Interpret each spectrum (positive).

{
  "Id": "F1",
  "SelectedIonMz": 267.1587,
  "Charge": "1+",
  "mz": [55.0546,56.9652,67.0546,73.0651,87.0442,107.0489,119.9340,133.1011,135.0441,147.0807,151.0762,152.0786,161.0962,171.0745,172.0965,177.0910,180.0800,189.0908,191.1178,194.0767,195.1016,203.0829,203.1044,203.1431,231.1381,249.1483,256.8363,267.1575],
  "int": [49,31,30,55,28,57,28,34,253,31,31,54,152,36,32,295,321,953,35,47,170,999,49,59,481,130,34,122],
  "annotation": ["C4H7+","","","C4H9O+","","C7H7O+","","","C8H7O2+","","","","C11H13O+","","","C11H13O2+","","C12H13O2+","","","C11H15O3+","","","C14H19O+","C15H19O2+","C15H21O3+","","C15H23O4+ precursor"]
}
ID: Likely formula C15H22O4 ([M+H]+, ion C15H23O4+). (p = 0.92). tR 4.3 min.

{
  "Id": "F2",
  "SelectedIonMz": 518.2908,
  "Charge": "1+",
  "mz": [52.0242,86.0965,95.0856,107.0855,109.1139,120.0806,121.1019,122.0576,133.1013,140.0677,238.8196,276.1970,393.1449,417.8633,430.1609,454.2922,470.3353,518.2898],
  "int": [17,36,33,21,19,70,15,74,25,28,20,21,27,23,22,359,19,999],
  "annotation": ["","C5H12N+","C7H11+","C8H11+","","C8H10N+","C9H13+","C5H9NNaO+","C10H13+","C5H11NNaO2+","","C17H26NO2+","","","","C26H41NNaO4+","","C27H45NNaO5S+ precursor"]
}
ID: Ion formula probably C27H45NNaO5S+. Class: Steroids and steroid derivatives. This ion alone may not settle the call. (p = 0.73). tR 4.1 min.

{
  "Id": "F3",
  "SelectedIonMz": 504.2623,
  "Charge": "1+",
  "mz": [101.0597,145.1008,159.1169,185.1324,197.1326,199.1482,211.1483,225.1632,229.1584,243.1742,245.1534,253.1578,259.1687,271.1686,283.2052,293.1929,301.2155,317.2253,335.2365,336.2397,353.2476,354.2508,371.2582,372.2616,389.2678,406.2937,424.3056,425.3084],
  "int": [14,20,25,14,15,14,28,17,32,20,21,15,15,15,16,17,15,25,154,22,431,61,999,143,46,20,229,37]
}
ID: Ion formula probably C24H42NO8S+. tR 4.2 min.

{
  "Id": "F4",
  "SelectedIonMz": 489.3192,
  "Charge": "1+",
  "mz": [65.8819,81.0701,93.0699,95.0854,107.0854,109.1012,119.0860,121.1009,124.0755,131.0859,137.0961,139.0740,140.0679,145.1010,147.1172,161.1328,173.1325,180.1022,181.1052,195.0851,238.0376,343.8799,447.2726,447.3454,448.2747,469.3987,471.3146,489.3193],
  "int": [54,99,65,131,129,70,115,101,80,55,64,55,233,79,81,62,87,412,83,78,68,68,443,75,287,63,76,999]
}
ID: Ion formula probably C29H45O6+. A better scan would help confirm this. tR 4.3 min.

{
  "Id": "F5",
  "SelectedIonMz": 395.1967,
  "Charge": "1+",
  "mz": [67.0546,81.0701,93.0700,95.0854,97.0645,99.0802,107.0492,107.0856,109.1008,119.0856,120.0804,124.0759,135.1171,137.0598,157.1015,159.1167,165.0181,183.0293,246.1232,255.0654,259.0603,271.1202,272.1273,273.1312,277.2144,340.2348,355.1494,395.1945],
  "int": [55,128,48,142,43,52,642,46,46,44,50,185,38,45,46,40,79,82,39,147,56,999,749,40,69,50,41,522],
  "annotation": ["C5H7+","C6H9+","C7H9+","C7H11+","C6H9O+","C6H11O+","C7H7O+","C8H11+","C8H13+","C9H11+","C8H10N+","C7H10NO+","","C8H9O2+","C12H13+","C12H15+","C8H5O4+","","","C15H11O4+","","C16H17NO3+•","C16H18NO3+","","","","","C23H27N2O4+ precursor"]
}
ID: Ion formula probably C23H27N2O4+. A better scan would help confirm this. (p = 0.80). tR 4.3 min.

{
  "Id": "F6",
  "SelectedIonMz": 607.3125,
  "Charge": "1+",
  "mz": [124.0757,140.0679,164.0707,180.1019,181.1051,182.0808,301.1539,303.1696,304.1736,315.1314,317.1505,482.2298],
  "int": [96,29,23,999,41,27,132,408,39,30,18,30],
  "annotation": ["C7H10NO+","","","C10H14NO2+","","","C17H21N2O3+","C17H23N2O3+","","","",""]
}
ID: Ion formula probably C33H43N4O7+. Class: Tetrapyrroles and derivatives. (p = 0.89). tR 4.1 min.

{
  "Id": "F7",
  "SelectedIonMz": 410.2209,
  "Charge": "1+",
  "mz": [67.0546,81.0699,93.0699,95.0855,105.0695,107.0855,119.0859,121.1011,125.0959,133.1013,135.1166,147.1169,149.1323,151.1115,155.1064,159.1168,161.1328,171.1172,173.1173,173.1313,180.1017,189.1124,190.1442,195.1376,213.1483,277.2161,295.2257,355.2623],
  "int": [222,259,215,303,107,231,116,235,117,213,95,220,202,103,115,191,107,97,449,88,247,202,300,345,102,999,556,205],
  "annotation": ["C5H7+","C6H9+","C7H9+","C7H11+","C8H9+","C8H11+","C9H11+","C9H13+","C8H13O+","C10H13+","C10H15+","C11H15+","C11H17+","C10H15O+","C9H15O2+","C12H15+","C12H17+","C13H15+","C9H17O3+","","C10H14NO2+","C9H17O4+","C9H20NO3+","C12H19O2+","C12H21O3+","","",""]
}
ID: Composition C18H36NO7S+; not identified further. (p = 0.90). tR 4.1 min.

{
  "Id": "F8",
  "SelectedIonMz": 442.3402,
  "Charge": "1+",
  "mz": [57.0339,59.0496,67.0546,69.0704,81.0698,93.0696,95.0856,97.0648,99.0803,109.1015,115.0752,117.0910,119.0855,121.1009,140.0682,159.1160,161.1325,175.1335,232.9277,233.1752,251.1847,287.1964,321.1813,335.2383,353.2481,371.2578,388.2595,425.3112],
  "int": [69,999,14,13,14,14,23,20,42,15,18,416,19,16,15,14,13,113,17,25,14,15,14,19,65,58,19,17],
  "annotation": ["C3H5O+","C3H7O+","","","","","","","C6H11O+","","","C6H13O2+","","","","","","C9H19O3+","","","","","","","","","",""]
}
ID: Likely PPG (7), CC(O)COC(C)COC(C)COC(C)COC(C)COC(C)COC(C)CO (C21H44O8, [M+NH4]+). Class: Organooxygen compounds. (p = 0.84). tR 4.2 min.
Structure candidates for C21H44O8 [M+NH4]+, most likely first: 84% PPG (7), CC(O)COC(C)COC(C)COC(C)COC(C)COC(C)COC(C)CO | 3% CC(O)COCC(C)OCC(C)OCC(C)OCC(C)OCC(C)OCC(C)O | 13% something else

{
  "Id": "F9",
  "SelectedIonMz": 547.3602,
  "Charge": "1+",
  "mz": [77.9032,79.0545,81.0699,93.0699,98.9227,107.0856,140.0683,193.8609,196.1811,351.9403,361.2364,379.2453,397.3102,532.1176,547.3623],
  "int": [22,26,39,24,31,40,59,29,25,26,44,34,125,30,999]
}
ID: By mass alone: 107.0856 C8H11+, 93.0699 C7H9+, 81.0699 C6H9+, 79.0545 C6H7+. tR 4.2 min.

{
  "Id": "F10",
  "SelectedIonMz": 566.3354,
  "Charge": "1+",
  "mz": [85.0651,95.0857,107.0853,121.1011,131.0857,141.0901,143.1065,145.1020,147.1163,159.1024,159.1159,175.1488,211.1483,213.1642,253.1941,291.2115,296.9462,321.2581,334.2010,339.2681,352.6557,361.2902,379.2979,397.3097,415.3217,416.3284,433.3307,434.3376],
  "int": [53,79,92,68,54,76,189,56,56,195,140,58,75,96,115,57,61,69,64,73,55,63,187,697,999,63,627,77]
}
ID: Ion formula probably C27H52NO9S+. tR 4.1 min.

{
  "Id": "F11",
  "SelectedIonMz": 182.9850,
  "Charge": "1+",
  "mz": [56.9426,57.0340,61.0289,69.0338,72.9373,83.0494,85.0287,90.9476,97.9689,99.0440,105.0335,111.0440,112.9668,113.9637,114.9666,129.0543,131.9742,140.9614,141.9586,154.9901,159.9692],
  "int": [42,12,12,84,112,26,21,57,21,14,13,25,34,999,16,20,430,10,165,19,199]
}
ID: Likely inorganic or metal-containing ion. (p = 0.80). tR 4.1 min.

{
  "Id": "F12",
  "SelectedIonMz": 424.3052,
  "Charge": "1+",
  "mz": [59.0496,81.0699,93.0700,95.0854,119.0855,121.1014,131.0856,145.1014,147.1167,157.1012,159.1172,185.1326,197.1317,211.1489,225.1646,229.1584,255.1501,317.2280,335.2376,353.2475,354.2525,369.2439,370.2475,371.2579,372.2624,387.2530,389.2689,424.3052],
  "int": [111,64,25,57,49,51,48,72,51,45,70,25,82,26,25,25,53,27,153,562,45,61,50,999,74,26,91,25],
  "annotation": ["C3H7O+","C6H9+","","C7H11+","C9H11+","C9H13+","C10H11+","C11H13+","C11H15+","C12H13+","C12H15+","","C15H17+","","","","","","C24H31O+","C24H33O2+","","","","C24H35O3+","","","C24H37O4+","C24H42NO5+ precursor"]
}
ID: Likely 3-Dehydrocholic acid, CC(CCC(=O)O)C1CCC2C3C(O)CC4CC(=O)CCC4(C)C3CC(O)C12C or a close isomer (C24H38O5, [M+NH4]+). Class: Steroids and steroid derivatives. (p = 0.81). tR 4.2 min.
Structure candidates for C24H38O5 [M+NH4]+, most likely first: 31% 3-Dehydrocholic acid, CC(CCC(=O)O)C1CCC2C3C(O)CC4CC(=O)CCC4(C)C3CC(O)C12C | 6% 6alpha,7alpha-Dihydroxy-3-oxo-5beta-cholan-24-oic Acid, CC(CCC(=O)O)C1CCC2C3C(O)C(O)C4CC(=O)CCC4(C)C3CCC12C | 5% 6beta,12alpha-Dihydroxy-3-oxo-5beta-cholan-24-oic Acid, CC(CCC(=O)O)C1CCC2C3CC(O)C4CC(=O)CCC4(C)C3CC(O)C12C | 5% CC(CCC(=O)O)C1CCC2C3CCC4CC(O)CC(=O)C4(C)C3CC(O)C12C | 53% something else

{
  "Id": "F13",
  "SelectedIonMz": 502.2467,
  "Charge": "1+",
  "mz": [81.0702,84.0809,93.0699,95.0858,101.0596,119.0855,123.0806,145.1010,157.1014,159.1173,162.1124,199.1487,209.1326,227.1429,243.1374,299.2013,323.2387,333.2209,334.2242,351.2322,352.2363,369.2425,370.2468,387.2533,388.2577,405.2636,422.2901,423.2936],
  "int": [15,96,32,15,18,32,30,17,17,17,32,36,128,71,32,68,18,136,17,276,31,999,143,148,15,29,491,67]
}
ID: Composition C24H40NO8S+; not identified further. tR 4.2 min.

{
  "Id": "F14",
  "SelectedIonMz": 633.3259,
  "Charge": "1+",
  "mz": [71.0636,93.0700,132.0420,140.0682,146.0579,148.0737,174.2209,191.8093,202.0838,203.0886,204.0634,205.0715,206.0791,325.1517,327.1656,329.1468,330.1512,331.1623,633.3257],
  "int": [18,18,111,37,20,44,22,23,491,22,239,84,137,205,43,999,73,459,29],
  "annotation": ["","","C6H7NNaO+","","","C7H11NNaO+","","","C10H13NNaO2+","","C9H11NNaO3+","","C9H13NNaO3+","","C14H23N4O5+","","","","C33H46N4NaO7+ precursor"]
}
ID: Likely formula C33H46N4O7 ([M+Na]+, ion C33H46N4NaO7+). This ion alone may not settle the call. (p = 0.74). tR 4.3 min.

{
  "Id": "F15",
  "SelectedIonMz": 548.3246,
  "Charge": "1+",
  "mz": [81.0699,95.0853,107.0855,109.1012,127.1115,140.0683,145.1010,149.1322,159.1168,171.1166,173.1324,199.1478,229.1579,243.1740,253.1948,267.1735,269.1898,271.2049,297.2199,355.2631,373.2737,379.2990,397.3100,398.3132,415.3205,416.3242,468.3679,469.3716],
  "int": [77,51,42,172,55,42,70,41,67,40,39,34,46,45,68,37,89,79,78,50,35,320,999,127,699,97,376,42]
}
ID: Ion formula probably C27H50NO8S+. tR 4.3 min.

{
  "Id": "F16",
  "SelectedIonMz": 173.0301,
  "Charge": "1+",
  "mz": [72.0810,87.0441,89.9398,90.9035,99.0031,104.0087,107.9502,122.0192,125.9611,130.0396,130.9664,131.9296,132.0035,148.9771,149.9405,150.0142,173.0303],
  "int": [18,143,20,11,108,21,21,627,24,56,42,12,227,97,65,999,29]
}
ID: Likely inorganic or metal-containing ion. A better scan would help confirm this. (p = 0.78). tR 4.2 min.

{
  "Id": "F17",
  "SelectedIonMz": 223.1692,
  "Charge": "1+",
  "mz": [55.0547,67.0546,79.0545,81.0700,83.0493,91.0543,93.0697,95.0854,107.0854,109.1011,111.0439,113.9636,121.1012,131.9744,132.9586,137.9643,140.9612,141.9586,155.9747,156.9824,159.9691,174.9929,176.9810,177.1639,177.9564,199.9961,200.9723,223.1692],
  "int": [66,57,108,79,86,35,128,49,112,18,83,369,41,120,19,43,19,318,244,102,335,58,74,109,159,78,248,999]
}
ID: Ion formula probably C14H23O2+. Some main peaks are unassigned, so the spectrum may be mixed. tR 4.1 min.

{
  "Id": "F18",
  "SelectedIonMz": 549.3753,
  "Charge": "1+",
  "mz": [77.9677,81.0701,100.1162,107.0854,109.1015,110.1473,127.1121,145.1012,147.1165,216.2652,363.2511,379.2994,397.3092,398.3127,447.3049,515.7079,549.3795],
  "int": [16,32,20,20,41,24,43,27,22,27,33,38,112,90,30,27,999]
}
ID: By mass alone: 147.1165 C11H15+, 145.1012 C11H13+, 127.1121 C8H15O+, 109.1015 C8H13+, 107.0854 C8H11+, 81.0701 C6H9+. tR 4.2 min.

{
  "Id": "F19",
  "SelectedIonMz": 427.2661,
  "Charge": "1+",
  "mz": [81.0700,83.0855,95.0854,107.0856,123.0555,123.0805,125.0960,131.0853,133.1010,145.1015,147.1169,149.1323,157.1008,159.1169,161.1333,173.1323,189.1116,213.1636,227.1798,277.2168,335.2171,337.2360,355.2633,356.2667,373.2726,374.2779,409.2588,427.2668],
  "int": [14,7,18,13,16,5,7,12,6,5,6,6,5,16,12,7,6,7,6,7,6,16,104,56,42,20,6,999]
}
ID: Composition C21H40NaO7+; not identified further. This ion alone may not settle the call. tR 4.3 min.

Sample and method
Source: Mus musculus
Instrument: Q Exactive
Preparation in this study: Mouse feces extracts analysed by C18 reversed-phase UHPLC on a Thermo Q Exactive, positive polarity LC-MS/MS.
Material: feces
Genotype: wild type
Medium: high-fat diet
Data set: SEED - Fpr1
Accession: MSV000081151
